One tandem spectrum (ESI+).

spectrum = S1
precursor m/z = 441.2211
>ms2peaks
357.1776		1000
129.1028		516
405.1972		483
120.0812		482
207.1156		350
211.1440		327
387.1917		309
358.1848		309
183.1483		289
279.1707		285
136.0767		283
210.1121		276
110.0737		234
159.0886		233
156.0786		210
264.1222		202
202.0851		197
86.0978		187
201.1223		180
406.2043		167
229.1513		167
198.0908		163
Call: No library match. No confident formula. Neutral losses: 3 H2O to 387.1917, C6H10O5 to 279.1707. Low-mass fragments fit 136.0767 C8H10NO+, 129.1028 C6H13N2O+, 120.0812 C8H10N+. Observed at 3.4 min.

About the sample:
Sample origin: Mus musculus
Mass spectrometer: maXis 4G
Treatment: glycocholic acid gavage
Material: stomach
Extract: methanol-water (7:3)
Dataset: Bile acids gavage experiment
